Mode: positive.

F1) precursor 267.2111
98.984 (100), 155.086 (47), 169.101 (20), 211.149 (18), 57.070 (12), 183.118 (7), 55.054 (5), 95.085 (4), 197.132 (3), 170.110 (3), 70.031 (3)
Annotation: Ion formula C20H27+; adduct and structure open. Much of the strong signal is not assigned to this ion. Eluted at 11.6 min.

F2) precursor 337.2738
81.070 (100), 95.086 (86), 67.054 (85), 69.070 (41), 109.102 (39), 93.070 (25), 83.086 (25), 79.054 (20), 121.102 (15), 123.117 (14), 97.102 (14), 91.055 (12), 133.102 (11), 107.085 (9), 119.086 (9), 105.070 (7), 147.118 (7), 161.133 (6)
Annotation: Likely the lipid MG 18:2 (C21H38O4, [M+H-H2O]+). Confidence 0.89. Eluted at 11.4 min.

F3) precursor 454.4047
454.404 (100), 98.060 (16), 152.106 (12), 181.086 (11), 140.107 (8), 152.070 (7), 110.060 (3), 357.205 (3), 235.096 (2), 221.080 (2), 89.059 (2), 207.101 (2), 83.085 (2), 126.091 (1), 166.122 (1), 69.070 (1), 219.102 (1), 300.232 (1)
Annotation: Small ions: 140.107 C8H14NO+, 89.059 C4H9O2+, 83.085 C6H11+. Eluted at 13.4 min.

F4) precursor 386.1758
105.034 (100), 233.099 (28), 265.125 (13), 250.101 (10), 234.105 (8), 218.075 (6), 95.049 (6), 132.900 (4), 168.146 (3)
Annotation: Small ions: 95.049 C6H7O+. Eluted at 11.4 min.

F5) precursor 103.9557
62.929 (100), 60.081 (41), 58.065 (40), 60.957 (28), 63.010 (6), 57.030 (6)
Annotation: No annotation. Eluted at 12.9 min.

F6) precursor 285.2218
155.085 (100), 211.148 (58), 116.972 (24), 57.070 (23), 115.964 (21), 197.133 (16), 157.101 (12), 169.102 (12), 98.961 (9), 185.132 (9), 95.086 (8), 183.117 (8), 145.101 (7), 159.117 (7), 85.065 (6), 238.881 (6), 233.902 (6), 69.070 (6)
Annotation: Assigned ions: 211.148 C16H19+, 155.085 C12H11+. Best ion formula, uncertain: C20H29O+. Confidence 0.70. Eluted at 11.6 min.

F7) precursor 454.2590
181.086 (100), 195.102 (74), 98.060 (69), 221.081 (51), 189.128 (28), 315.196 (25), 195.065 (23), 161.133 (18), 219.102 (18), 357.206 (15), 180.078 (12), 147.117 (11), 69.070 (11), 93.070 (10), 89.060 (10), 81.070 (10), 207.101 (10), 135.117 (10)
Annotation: Assigned ions: 315.196 C20H27O3+, 221.081 C12H13O4+, 195.102 C11H15O3+, 189.128 C13H17O+, 181.086 C10H13O3+, 98.060 C5H8NO+. Best ion formula, uncertain: C27H36NO5+. Confidence 0.74. Eluted at 13.3 min.

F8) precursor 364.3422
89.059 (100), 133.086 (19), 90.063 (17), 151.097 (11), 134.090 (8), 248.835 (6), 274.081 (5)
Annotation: C20H46NO4+; most likely C20H42O4 as [M+NH4]+. No structure assigned. Class: Organooxygen compounds. Confidence 0.88. Eluted at 13.7 min.
Ranked candidates for C20H42O4 [M+NH4]+: 2-[2-(2-tetradecoxyethoxy)ethoxy]ethanol, CCCCCCCCCCCCCCOCCOCCOCCO (52%); not listed (48%)

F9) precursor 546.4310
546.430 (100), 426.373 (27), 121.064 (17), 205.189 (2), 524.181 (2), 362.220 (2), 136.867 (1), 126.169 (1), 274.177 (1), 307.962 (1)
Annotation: Main product ions: 426.373 C29H48NO+, 121.064 C8H9O+. Best ion formula, uncertain: C37H56NO2+. Confidence 0.51. Eluted at 12.8 min.

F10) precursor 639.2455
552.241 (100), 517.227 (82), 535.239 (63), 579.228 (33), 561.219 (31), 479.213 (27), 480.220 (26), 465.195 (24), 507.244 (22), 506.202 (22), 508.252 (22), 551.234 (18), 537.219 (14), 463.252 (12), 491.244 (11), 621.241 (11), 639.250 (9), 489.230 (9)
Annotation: Ion formula C35H35N4O8+; adduct and structure open. A better scan would help confirm this. Eluted at 13.3 min.

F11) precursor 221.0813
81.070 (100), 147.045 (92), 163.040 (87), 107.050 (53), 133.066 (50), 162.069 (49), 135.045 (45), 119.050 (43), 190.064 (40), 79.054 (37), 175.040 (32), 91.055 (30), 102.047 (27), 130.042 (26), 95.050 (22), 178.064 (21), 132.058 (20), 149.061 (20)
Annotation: Small ions: 91.055 C7H7+, 81.070 C6H9+, 79.054 C6H7+. Possible markers: 91.055 (benzyl or tropylium). Eluted at 12.1 min.

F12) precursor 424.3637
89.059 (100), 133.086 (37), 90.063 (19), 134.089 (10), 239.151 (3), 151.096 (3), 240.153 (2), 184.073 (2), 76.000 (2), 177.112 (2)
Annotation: Likely Laureth-5, CCCCCCCCCCCCOCCOCCOCCOCCOCCO or a close isomer (C22H46O6, [M+NH4]+). Confidence 0.89. Eluted at 13.6 min.
Ranked candidates for C22H46O6 [M+NH4]+: Laureth-5, CCCCCCCCCCCCOCCOCCOCCOCCOCCO (43%); not listed (57%)

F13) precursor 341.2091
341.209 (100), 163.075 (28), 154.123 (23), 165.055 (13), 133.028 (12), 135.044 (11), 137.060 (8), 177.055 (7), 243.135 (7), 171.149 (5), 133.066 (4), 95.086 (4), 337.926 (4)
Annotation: Assigned ions: 177.055 C10H9O3+, 165.055 C9H9O3+, 163.075 C10H11O2+, 137.060 C8H9O2+, 135.044 C8H7O2+, 133.028 C8H5O2+. Best ion formula, uncertain: C20H30NaO3+. Confidence 0.72. Eluted at 11.2 min.

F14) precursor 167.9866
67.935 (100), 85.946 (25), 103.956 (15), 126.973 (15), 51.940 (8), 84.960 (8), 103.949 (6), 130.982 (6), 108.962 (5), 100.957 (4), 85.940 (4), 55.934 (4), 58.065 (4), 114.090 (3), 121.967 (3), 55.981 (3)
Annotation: Reads as inorganic or metal-containing ion. Confidence 0.80. Eluted at 12.0 min.

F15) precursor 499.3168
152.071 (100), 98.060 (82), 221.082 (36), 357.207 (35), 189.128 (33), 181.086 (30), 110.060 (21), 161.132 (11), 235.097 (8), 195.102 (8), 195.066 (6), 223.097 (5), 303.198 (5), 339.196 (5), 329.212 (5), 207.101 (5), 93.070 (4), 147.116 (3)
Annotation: Small ions: 152.071 C8H10NO2+, 110.060 C6H8NO+, 98.060 C5H8NO+. Eluted at 13.1 min.

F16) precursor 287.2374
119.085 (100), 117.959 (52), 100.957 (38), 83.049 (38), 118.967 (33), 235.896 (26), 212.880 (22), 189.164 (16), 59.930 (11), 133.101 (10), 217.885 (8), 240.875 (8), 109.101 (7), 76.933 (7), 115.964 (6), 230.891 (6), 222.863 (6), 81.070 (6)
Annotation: Best ion formula, uncertain: C20H31O+. Much of the strong signal is not assigned to this ion. Eluted at 13.5 min.

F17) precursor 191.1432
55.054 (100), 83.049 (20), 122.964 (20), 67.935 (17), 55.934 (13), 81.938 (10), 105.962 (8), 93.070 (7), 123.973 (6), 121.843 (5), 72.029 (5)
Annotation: Best ion formula, uncertain: C13H19O+. Confidence 0.86. Eluted at 11.9 min.

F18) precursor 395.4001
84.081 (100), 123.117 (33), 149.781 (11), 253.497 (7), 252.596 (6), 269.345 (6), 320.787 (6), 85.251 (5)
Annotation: Peaks explained: 123.117 C9H15+, 84.081 C5H10N+. Best ion formula, uncertain: C25H51N2O+. Confidence 0.89. Eluted at 11.9 min.

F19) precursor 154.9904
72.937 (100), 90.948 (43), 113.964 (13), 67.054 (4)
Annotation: Reads as inorganic or metal-containing ion. Confidence 0.80. Eluted at 10.7 min.

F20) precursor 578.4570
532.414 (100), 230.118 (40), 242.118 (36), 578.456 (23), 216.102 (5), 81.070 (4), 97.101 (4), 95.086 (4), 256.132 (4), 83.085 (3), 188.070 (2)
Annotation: Tentative formulas, best first: C38H60NO3+ (91% of fragment height); C31H65NO6P+ (100% of fragment height). If C38H60NO3+: assigned ions: 532.414 C36H54NO2+, 230.118 C14H16NO2+. Losses from the precursor: C2H6O to 532.414. Eluted at 13.6 min.

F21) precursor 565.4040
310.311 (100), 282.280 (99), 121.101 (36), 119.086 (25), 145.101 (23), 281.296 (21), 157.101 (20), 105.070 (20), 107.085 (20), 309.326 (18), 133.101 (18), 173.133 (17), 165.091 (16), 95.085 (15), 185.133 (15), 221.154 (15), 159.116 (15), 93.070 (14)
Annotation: C40H53O2+; most likely C40H52O2 as [M+H]+. No structure assigned. A better scan would help confirm this. Confidence 0.72. Eluted at 14.2 min.
Ranked candidates for C40H52O2 [M+H]+: Alloxanthin, CC(C#CC1=C(C)CC(O)CC1(C)C)=CC=CC(C)=CC=CC=C(C)C=CC=C(C)C#CC1=C(C)CC(O)CC1(C)C (11%); not listed (89%)

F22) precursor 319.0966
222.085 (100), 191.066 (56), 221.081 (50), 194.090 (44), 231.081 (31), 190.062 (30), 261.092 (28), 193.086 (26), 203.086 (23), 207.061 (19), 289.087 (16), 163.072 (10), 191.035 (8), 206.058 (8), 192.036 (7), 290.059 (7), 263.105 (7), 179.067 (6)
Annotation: Peaks explained: 263.105 C18H15O2+, 261.092 C18H13O2+, 231.081 C17H11O+, 203.086 C16H11+. Best ion formula, uncertain: C20H15O4+. Much of the strong signal is not assigned to this ion. Eluted at 10.2 min.

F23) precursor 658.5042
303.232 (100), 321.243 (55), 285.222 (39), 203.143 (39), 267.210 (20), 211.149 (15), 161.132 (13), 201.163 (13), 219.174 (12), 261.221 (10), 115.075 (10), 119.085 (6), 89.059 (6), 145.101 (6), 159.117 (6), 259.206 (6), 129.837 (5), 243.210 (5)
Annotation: Best ion formula, uncertain: C40H68NO6+. Confidence 0.79. Eluted at 11.6 min.

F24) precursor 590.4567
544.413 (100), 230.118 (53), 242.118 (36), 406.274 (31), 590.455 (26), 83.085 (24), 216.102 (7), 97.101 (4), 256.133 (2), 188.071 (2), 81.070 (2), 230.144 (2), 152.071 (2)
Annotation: Tentative formulas, best first: C39H60NO3+ (88% of fragment height). Losses from the precursor: C2H6O to 544.413. Small ions: 83.085 C6H11+. Eluted at 13.7 min.

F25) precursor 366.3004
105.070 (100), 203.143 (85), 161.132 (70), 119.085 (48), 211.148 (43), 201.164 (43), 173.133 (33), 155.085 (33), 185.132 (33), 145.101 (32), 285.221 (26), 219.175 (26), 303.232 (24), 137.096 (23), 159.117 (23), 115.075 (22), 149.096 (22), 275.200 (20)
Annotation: Best ion formula, uncertain: C22H40NO3+. Confidence 0.67. Eluted at 11.6 min.

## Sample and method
Organism or sample type: Piper
Acquired on: Orbitrap ID-X
Preparation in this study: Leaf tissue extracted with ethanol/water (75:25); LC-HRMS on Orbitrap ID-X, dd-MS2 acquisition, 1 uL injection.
Material: leaf
Extract: ethanol/water 75:25
Method: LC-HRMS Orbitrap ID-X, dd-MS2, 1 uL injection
Study: Piper Plants LC-HRMS Screening
Accession: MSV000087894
